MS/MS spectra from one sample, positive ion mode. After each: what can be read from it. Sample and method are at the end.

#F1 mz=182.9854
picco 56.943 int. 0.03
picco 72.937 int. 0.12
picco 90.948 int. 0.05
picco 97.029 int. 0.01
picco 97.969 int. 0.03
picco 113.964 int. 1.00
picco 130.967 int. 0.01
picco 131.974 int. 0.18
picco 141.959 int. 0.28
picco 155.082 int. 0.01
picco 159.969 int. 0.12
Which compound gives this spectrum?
Likely inorganic or metal-containing ion. Estimated probability 0.80. It comes off at 0.6 min.

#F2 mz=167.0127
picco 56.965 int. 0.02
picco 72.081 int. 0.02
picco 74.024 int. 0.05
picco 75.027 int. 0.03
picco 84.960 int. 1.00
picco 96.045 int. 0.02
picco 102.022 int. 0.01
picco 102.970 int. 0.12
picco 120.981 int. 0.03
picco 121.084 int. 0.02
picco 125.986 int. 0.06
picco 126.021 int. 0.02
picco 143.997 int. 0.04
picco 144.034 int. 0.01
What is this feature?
Reads as calcium adduct ion (CaC5H7N2O2+). Estimated probability 0.89. It comes off at 0.6 min.

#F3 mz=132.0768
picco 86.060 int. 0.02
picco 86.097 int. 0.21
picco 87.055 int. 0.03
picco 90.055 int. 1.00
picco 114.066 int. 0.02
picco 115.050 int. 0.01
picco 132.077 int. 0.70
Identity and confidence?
[M+H]+ of C4H9N3O2, probably Creatine, CN(CC(=O)O)C(=N)N. Likely class: Carboxylic acids and derivatives. Estimated probability 0.89. It comes off at 0.6 min.
Candidates for C4H9N3O2 [M+H]+, with the chance of each: Creatine, CN(CC(=O)O)C(=N)N: 0.89; something else: 0.11
Fragment ions: 90.055: C3H8NO2+ (CH2N2 lost); 132.077: C4H10N3O2+ (precursor)

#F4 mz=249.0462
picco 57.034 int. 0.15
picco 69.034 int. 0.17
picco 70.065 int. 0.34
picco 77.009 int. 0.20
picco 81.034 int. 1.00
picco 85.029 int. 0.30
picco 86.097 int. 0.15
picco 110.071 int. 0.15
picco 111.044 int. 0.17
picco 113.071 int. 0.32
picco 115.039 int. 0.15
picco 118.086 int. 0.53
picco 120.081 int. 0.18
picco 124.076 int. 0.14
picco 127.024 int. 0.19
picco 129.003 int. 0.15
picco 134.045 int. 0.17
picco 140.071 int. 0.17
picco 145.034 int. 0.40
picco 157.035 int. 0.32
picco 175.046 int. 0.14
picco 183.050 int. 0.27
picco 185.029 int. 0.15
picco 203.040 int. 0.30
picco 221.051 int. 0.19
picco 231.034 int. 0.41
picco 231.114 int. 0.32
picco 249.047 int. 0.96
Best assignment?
Precursor loses H2O to 231.034, CO to 221.051, CH2O2 to 203.040, CH2O2 + H2O to 185.029. Small ions: 113.071 C5H9N2O+. It comes off at 0.6 min.

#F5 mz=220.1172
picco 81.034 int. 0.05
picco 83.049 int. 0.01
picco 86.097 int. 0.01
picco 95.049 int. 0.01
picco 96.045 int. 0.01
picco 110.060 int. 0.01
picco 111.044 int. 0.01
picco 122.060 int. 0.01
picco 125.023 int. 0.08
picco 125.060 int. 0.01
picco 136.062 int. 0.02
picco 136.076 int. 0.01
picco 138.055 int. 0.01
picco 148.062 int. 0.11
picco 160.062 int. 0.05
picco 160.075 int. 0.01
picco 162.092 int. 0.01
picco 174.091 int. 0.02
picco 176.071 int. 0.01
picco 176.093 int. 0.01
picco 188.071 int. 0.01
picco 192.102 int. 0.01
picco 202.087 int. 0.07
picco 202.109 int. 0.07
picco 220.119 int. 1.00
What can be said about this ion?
Ion C10H14N5O+, likely [M+H]+ of C10H13N5O; structure open. Likely class: Imidazopyrimidines. Estimated probability 0.79. It comes off at 0.7 min.
Candidates for C10H13N5O [M+H]+, with the chance of each: Zeatin, CC(=CCNc1nc[nH]c2ncnc1-2)CO: 0.21; something else: 0.79
Fragment ions: 81.034: C5H5O+; 83.049: C5H7O+; 95.049: C6H7O+; 96.045: C5H6NO+; 110.060: C6H8NO+; 122.060: C7H8NO+ (C3H6N4 lost); 136.062: C5H6N5+ (C5H8O lost); 136.076: C8H10NO+ (C2H4N4 lost); 148.062: C6H6N5+ (C4H8O lost); 160.062: C7H6N5+ (C3H8O lost); 174.091: C9H10N4+•; 202.109: C10H12N5+ (H2O lost); 220.119: C10H14N5O+ (precursor)

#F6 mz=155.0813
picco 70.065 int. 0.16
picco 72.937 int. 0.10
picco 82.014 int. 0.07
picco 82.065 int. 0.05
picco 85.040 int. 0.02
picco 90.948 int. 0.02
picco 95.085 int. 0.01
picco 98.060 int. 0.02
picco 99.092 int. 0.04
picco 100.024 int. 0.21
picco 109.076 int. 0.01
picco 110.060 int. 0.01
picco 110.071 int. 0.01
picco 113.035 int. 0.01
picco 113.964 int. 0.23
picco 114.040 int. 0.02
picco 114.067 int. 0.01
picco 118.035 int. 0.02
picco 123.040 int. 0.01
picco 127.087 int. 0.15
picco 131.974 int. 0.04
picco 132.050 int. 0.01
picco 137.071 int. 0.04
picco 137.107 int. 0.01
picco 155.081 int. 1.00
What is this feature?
The ion is C7H11N2O2+. It comes off at 0.7 min.

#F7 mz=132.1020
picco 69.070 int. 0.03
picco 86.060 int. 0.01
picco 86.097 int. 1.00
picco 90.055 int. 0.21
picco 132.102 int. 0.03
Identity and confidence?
[M+H]+ of C6H13NO2; a weak lead is Leucine, CC(C)CC(N)C(=O)O or something close to it. Estimated probability 0.55. It comes off at 0.7 min.
Candidates for C6H13NO2 [M+H]+, with the chance of each: Leucine, CC(C)CC(N)C(=O)O: 0.55; Isoleucine, CCC(C)C(N)C(=O)O: 0.06; something else: 0.39
Fragment ions: 86.097: C5H12N+ (CH2O2 lost); 90.055: C3H8NO2+ (C3H6 lost); 132.102: C6H14NO2+ (precursor)

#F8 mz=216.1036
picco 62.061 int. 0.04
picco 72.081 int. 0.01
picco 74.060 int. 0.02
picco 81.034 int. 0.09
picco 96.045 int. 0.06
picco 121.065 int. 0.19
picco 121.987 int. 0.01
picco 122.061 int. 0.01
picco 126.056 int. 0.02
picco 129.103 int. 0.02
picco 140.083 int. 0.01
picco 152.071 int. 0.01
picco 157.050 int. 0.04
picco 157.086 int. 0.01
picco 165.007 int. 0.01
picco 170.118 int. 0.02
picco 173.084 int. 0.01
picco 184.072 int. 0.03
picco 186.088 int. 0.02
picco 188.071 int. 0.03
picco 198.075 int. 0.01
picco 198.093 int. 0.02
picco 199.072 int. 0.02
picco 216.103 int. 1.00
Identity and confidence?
Precursor loses C2H4 to 188.071. Small ions: 121.065 C8H9O+, 96.045 C5H6NO+, 81.034 C5H5O+, 62.061 C2H8NO+. It comes off at 0.7 min.

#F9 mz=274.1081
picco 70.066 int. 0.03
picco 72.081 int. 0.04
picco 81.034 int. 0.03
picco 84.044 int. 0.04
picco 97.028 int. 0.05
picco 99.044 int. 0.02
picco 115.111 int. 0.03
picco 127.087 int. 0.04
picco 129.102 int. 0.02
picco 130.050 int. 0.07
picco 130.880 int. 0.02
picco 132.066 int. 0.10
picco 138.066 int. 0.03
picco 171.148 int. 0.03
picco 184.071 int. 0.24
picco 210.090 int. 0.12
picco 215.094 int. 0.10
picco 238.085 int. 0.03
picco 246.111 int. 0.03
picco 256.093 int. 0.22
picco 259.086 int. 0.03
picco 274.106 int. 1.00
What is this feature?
Small ions: 130.050 C5H8NO3+, 129.102 C6H13N2O+, 127.087 C6H11N2O+, 99.044 C5H7O2+, 97.028 C5H5O2+, 84.044 C4H6NO+, 81.034 C5H5O+, 72.081 C4H10N+, 70.066 C4H8N+. Possible markers: 84.044 (glutamate or glutamine fragment). It comes off at 0.7 min.

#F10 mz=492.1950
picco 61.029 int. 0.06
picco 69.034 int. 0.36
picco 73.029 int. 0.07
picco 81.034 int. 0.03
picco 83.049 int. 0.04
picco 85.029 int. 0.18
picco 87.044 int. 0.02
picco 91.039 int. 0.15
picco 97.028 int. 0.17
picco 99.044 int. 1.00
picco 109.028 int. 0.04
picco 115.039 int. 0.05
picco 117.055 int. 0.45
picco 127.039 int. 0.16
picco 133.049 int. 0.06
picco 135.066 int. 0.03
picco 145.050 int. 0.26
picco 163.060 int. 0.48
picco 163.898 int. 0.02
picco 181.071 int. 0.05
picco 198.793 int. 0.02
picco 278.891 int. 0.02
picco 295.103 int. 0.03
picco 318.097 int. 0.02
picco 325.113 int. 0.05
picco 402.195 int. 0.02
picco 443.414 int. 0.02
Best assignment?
Small ions: 163.060 C6H11O5+, 145.050 C6H9O4+, 127.039 C6H7O3+, 117.055 C5H9O3+, 99.044 C5H7O2+, 97.028 C5H5O2+, 91.039 C3H7O3+, 85.029 C4H5O2+, 73.029 C3H5O2+, 69.034 C4H5O+, 61.029 C2H5O2+. Possible markers: 163.060 (hexose oxonium). It comes off at 0.7 min.

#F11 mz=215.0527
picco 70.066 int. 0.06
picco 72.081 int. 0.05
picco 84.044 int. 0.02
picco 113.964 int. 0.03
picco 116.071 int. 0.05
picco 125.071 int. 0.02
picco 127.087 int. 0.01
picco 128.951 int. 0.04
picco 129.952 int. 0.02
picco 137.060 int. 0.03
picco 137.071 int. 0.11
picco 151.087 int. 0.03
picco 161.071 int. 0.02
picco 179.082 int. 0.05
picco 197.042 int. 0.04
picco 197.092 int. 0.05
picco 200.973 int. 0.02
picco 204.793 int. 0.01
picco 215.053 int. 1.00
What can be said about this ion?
Precursor loses H2O to 197.042. Small ions: 84.044 C4H6NO+. It comes off at 0.7 min.

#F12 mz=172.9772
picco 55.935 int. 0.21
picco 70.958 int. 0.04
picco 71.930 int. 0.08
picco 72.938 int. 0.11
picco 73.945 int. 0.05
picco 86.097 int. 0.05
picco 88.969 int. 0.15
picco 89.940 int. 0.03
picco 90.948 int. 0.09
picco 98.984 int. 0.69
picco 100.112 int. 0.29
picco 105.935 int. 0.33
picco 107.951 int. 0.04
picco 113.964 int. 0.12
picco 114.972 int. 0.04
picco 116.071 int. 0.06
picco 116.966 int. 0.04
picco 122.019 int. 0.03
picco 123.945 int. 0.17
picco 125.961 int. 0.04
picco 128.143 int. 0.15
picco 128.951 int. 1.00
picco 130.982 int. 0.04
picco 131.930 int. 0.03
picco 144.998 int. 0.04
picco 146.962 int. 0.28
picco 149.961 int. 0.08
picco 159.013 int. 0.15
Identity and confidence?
Likely inorganic or metal-containing ion. Estimated probability 0.80. It comes off at 0.8 min.

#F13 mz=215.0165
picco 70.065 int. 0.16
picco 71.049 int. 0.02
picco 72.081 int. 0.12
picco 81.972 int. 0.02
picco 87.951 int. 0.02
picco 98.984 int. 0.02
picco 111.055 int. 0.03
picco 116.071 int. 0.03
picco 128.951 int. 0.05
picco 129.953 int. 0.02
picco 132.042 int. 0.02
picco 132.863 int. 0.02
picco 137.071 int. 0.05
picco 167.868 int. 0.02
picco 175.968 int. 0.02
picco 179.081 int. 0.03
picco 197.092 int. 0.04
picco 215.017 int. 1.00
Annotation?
Likely inorganic or metal-containing ion. A better scan would help confirm this. Estimated probability 0.78. It comes off at 0.9 min.

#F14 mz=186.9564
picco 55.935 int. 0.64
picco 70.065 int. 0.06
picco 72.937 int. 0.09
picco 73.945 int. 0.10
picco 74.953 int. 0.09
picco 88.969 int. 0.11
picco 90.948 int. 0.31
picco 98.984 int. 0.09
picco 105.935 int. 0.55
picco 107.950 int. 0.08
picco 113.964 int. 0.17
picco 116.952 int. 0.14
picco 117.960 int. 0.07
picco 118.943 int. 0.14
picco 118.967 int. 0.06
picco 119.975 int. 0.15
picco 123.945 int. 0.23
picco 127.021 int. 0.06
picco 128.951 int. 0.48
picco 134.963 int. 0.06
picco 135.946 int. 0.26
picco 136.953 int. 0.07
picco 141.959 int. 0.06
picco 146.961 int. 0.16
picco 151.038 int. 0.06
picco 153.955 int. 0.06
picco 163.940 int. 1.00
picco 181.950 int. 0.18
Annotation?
Likely inorganic or metal-containing ion. Estimated probability 0.80. It comes off at 1.3 min.

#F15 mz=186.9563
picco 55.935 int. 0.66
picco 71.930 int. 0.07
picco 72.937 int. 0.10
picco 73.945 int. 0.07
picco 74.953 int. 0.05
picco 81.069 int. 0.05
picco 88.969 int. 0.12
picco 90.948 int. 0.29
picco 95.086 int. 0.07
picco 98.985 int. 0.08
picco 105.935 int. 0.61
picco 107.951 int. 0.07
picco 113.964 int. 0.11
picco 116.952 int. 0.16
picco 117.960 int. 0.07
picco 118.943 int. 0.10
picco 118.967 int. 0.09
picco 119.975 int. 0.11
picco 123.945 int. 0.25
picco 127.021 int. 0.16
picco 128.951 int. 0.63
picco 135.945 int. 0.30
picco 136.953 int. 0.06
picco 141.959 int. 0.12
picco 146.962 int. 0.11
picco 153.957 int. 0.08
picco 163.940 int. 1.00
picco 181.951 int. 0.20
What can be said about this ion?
Likely inorganic or metal-containing ion. Estimated probability 0.80. It comes off at 1.8 min.

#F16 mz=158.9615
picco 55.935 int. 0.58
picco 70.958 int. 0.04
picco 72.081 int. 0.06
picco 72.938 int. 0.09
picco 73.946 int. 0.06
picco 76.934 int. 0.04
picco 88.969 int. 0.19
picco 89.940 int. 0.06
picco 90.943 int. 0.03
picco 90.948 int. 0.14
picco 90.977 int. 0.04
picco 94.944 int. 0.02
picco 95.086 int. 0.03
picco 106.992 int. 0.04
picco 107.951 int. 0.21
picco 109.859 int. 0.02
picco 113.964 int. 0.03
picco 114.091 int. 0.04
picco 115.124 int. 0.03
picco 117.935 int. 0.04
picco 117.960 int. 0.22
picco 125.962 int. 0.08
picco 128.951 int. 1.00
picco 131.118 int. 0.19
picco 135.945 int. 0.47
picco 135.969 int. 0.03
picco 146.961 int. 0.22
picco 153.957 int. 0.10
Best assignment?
Likely inorganic or metal-containing ion. Estimated probability 0.80. It comes off at 1.8 min.

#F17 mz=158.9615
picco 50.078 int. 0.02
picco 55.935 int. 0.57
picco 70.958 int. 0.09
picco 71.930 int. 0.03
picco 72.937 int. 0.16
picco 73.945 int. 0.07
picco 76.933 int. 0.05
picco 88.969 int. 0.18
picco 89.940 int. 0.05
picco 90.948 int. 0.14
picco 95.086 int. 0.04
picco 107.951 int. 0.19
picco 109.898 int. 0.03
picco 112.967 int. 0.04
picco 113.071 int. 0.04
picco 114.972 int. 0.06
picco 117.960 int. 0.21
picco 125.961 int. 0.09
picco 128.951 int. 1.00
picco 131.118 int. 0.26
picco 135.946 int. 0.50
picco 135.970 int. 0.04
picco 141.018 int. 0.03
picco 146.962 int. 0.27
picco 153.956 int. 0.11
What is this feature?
Likely inorganic or metal-containing ion. Estimated probability 0.80. It comes off at 2.3 min.

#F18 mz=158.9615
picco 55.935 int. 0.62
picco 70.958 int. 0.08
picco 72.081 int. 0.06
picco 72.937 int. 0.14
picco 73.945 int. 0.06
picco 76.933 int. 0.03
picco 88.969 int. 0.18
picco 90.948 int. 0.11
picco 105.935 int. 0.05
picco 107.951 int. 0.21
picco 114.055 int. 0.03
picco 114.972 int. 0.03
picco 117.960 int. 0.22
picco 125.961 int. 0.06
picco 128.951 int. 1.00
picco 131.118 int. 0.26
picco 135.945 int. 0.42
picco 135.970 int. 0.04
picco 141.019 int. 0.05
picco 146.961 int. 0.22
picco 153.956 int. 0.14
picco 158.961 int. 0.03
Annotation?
Likely inorganic or metal-containing ion. Estimated probability 0.80. It comes off at 2.9 min.

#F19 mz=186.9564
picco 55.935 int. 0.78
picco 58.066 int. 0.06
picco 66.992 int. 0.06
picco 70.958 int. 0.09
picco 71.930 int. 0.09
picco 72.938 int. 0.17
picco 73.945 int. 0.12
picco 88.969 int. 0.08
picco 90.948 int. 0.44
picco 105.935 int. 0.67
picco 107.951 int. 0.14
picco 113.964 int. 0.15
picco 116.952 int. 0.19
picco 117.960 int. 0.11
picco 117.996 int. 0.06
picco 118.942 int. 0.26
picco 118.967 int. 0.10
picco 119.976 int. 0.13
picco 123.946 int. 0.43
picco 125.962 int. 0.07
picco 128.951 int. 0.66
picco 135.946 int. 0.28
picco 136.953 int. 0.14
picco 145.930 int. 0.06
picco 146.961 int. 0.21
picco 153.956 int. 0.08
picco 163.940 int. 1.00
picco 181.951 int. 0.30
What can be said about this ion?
Likely inorganic or metal-containing ion. Estimated probability 0.80. It comes off at 2.9 min.

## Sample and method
Source: Paenibacillus polymyxa
MS platform: Q Exactive
Study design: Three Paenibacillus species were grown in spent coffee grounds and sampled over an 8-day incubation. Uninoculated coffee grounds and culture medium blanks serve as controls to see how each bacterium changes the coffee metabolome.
Run details: extract: methanol-water 1:1; method: C18 positive mode Q Exactive; treatment: inoculated with Paenibacillus; material: spent coffee grounds; time: 8 days
Dataset: Paenibacillus in spent coffee grounds
Tags: Paenibacillus, Coffee, Food
Repository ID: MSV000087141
